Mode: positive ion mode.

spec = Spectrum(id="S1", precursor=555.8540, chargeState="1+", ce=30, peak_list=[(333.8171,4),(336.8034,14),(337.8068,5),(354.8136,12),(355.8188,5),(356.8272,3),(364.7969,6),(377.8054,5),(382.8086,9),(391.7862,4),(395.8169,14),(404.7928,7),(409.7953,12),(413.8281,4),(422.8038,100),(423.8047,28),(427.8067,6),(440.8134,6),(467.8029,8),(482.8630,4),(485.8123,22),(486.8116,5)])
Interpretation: Likely inorganic or metal-containing ion. Observed at 157 s.

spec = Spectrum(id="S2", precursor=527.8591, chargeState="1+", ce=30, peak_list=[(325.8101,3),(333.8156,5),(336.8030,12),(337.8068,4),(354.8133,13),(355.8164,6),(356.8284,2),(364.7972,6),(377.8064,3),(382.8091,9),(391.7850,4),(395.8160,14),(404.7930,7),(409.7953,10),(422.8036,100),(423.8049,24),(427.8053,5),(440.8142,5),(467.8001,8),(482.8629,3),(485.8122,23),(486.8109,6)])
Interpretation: Likely inorganic or metal-containing ion. Observed at 157 s.

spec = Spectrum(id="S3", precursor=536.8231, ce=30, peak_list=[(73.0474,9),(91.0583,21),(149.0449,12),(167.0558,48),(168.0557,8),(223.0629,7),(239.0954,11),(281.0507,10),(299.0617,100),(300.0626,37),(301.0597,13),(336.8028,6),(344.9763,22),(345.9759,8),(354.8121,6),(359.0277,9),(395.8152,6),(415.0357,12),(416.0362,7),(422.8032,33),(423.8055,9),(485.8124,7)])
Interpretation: Likely siloxane background ion. The spectrum may be mixed. Observed at 157 s.

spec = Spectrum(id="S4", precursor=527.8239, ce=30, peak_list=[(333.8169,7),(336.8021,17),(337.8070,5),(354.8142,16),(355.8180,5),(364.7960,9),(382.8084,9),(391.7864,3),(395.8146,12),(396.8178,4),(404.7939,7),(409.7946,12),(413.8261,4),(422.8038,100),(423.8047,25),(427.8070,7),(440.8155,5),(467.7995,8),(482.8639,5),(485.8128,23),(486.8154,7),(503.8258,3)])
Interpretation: Likely inorganic or metal-containing ion. The spectrum may be mixed. Observed at 159 s.

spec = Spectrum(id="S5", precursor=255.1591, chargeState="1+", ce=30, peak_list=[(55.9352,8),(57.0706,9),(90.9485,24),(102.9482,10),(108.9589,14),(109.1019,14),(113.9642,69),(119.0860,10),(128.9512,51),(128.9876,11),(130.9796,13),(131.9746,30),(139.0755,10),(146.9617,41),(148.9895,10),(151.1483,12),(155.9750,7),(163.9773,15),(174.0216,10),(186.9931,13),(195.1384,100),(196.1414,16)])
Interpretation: Ion C14H23O4+, likely [M+H]+ of C14H22O4; structure open. Much of the strong signal is not assigned to this ion. Observed at 160 s.

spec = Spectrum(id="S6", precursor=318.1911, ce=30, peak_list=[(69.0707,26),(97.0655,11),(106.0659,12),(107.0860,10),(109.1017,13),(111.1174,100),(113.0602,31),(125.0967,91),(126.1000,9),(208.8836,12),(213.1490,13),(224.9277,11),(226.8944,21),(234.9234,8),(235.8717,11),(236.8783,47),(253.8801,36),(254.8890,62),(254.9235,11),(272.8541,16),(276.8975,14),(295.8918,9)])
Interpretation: Ion formula probably C15H28NO6+. The call may need more than this one scan. The spectrum may be mixed. Observed at 177 s.

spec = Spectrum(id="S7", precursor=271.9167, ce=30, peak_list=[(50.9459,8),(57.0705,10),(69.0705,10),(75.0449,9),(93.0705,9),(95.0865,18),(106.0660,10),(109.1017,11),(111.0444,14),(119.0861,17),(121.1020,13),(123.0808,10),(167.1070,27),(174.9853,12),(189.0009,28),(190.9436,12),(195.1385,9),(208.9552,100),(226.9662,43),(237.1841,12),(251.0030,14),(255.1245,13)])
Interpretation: No annotation. Observed at 179 s.

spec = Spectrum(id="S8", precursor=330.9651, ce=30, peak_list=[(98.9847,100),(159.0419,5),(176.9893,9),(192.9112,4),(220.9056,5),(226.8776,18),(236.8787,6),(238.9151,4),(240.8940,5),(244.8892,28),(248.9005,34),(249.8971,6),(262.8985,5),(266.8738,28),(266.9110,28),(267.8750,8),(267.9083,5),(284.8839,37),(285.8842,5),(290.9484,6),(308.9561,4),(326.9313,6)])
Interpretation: Likely inorganic or metal-containing ion. The spectrum may be mixed. Observed at 179 s.

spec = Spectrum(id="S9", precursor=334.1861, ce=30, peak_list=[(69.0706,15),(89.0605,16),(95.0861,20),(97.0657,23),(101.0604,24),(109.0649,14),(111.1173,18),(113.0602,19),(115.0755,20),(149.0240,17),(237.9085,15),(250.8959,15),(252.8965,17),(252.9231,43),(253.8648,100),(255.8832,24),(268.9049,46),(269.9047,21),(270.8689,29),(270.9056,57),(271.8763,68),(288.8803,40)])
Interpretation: Unassigned. Observed at 181 s.

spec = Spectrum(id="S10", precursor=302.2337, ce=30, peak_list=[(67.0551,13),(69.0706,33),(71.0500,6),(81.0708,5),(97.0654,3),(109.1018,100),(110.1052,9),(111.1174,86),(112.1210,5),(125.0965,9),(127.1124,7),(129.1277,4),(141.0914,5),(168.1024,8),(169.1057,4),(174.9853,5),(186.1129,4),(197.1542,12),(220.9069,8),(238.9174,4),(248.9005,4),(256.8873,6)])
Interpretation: Ion formula probably C16H32NO4+. The spectrum may be mixed. Observed at 185 s.
Structure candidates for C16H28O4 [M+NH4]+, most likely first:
CC(C)C(=O)OC1C(C)(C)C(OC(=O)C(C)C)C1(C)C: 0.06
(3-butanoyloxy-2,2,4,4-tetramethylcyclobutyl) butanoate, CCCC(=O)OC1C(C)(C)C(OC(=O)CCC)C1(C)C: 0.04
something else: 0.90

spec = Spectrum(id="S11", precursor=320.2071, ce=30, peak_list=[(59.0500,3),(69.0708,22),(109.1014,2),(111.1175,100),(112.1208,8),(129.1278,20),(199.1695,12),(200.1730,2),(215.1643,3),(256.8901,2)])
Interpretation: Main product ions: 111.1175 C8H15+, 69.0708 C5H9+. Ion C15H30NO6+, likely [M+NH4]+ of C15H26O6; structure open. The spectrum may be mixed. Observed at 189 s.

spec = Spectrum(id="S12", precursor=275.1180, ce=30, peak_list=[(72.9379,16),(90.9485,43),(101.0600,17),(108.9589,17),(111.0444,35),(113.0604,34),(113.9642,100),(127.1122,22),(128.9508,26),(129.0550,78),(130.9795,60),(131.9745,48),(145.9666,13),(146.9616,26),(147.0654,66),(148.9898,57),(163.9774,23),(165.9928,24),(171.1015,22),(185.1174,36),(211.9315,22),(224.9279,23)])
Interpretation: Reads as iron adduct ion (FeC11H25NO3+). Observed at 189 s.

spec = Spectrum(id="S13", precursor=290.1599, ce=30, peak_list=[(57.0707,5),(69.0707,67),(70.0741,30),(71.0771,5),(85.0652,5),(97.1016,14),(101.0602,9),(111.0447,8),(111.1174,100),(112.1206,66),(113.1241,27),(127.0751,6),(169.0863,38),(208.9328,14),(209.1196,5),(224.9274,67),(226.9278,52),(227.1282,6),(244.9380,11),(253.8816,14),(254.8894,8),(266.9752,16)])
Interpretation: Ion formula probably C13H24NO6+. The call may need more than this one scan. Much of the strong signal is not assigned to this ion. Observed at 190 s.

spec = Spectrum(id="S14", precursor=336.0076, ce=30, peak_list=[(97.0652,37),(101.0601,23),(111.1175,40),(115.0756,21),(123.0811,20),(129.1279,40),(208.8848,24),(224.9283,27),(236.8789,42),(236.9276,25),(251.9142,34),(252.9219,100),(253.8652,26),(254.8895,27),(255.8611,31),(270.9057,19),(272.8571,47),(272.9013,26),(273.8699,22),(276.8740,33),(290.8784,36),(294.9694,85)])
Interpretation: Likely metal adduct ion. The spectrum may be mixed. Observed at 197 s.

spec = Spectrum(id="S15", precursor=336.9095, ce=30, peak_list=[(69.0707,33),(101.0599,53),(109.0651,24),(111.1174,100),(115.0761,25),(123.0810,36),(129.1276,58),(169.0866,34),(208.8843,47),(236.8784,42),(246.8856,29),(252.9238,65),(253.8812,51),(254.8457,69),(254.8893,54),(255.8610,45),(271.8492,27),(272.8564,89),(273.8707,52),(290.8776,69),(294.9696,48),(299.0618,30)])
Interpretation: No annotation. The spectrum may be mixed. Observed at 200 s.

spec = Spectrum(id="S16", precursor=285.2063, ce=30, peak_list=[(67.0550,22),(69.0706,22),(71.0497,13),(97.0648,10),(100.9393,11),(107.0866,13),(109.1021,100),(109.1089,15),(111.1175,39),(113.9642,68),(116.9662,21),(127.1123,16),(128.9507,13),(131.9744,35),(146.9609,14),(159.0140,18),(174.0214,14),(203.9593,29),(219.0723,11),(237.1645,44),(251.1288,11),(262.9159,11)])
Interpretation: No confident match or formula. Observed at 207 s.

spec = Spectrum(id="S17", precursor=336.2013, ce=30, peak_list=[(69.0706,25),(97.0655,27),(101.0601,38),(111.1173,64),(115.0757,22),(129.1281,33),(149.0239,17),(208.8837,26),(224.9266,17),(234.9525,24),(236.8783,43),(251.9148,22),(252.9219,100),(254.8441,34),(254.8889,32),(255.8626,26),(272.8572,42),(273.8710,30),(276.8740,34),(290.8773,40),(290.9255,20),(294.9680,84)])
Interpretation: Ion formula probably C15H30NO7+. The call may need more than this one scan. Much of the strong signal is not assigned to this ion. The spectrum may be mixed. Observed at 214 s.

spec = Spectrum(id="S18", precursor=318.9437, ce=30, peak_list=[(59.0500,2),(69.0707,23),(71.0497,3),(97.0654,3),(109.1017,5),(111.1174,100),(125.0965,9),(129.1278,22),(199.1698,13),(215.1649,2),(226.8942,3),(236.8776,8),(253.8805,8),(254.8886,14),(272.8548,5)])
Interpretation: No annotation. The spectrum may be mixed. Observed at 216 s.

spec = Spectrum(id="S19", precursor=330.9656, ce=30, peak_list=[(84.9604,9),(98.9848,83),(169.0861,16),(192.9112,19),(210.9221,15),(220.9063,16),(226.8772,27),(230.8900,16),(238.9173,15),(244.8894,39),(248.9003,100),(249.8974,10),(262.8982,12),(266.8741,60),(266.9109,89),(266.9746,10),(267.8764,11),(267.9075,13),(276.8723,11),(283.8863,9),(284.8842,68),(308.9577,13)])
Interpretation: Likely inorganic or metal-containing ion. The spectrum may be mixed. Observed at 226 s.

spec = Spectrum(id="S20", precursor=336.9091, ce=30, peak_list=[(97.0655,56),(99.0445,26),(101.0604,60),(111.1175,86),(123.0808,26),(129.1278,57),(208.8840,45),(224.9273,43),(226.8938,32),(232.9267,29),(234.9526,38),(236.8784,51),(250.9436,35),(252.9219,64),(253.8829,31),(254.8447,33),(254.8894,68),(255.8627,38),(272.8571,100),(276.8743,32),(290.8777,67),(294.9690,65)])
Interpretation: Likely inorganic or metal-containing ion. The spectrum may be mixed. Observed at 226 s.

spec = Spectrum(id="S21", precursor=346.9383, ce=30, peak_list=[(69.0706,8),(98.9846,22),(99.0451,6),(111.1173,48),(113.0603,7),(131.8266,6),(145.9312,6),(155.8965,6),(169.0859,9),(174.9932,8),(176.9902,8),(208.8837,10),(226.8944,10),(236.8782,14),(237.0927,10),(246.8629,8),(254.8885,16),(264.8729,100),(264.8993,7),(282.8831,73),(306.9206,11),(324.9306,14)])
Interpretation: Not annotated. The spectrum may be mixed. Observed at 228 s.

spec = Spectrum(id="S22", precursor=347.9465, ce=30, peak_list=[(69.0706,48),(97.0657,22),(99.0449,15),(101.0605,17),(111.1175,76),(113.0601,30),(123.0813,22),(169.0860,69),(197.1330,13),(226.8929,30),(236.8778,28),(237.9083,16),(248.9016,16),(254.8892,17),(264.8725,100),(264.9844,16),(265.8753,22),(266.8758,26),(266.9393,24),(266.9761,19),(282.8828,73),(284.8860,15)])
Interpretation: Likely inorganic or metal-containing ion. A better scan would help confirm this. The spectrum may be mixed. Observed at 228 s.

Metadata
Study organism: Reticulitermes speratus
Mass spectrometer: Q Exactive
Run details: organism: Reticulitermes speratus; tissue: Queen food; isolate: QF_MT552
